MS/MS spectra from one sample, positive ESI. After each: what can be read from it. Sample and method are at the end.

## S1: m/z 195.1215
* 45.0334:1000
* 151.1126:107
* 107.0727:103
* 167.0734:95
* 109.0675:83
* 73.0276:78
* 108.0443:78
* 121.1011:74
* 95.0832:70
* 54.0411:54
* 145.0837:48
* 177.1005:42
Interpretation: Ion formula probably C8H19O5+. (p = 0.79). RT 27.5 min.
Annotated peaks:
- 45.0334 C2H5O+ (loss of C6H14O4)
- 73.0276 C3H5O2+ (loss of C5H14O3)
Possible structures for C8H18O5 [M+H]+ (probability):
- 3-methoxyheptane-1,2,4,5-tetrol, CCC(O)C(O)C(OC)C(O)CO (0.07)
- 4,5-dimethoxyhexane-1,2,3-triol, COC(C)C(OC)C(O)C(O)CO (0.05)
- 4-methoxyheptane-1,2,3,5-tetrol, CCC(O)C(OC)C(O)C(O)CO (0.04)
- not listed (0.84)

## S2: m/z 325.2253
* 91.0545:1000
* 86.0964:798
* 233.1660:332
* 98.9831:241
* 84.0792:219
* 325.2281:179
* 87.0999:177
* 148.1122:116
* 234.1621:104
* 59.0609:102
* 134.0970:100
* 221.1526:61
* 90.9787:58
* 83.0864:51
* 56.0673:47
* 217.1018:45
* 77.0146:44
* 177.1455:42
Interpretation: Likely Denatonium, CC[N+](CC)(CC(=O)Nc1c(C)cccc1C)Cc1ccccc1 (C21H29N2O, [M]+). This scan alone may not settle the call. (p = 0.84). RT 27.5 min.
Annotated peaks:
- 59.0609 C2H7N2+
- 83.0864 C6H11+
- 86.0964 C5H12N+
- 91.0545 C7H7+ benzyl/tropylium
- 134.0970 C9H12N+ (loss of C12H17NO)
- 148.1122 C10H14N+ (loss of C11H15NO)
- 325.2281 C21H29N2O+ (precursor)
Possible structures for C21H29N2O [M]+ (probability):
- Denatonium, CC[N+](CC)(CC(=O)Nc1c(C)cccc1C)Cc1ccccc1 (0.84)
- not listed (0.16)

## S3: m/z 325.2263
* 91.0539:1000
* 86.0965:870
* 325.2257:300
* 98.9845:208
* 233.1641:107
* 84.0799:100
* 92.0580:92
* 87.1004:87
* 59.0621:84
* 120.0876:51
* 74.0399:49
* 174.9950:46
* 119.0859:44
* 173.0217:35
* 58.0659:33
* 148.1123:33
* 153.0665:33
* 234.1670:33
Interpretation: Likely Denatonium, CC[N+](CC)(CC(=O)Nc1c(C)cccc1C)Cc1ccccc1 (C21H29N2O, [M]+). (p = 0.88). RT 27.5 min.
Annotated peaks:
- 84.0799 C5H10N+
- 86.0965 C5H12N+
- 91.0539 C7H7+ benzyl/tropylium
- 119.0859 C9H11+
- 233.1641 C14H21N2O+ (loss of C7H8)
- 325.2257 C21H29N2O+ (precursor)
Possible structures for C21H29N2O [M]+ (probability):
- Denatonium, CC[N+](CC)(CC(=O)Nc1c(C)cccc1C)Cc1ccccc1 (0.88)
- not listed (0.12)

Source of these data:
Species: Nepenthes x ventrata
MS platform: Bruker Daltonics maXis series
Material: leaf blade
Method: diluted 1:10 injection, positive mode
Extract: non-polar (MTBE)
Time: 0 h
Treatment: untreated (no prey)
Study: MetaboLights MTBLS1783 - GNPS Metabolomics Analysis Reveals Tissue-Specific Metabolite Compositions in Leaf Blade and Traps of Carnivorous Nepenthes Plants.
Keywords: GNPS Metabolomics MetaboLights
Repository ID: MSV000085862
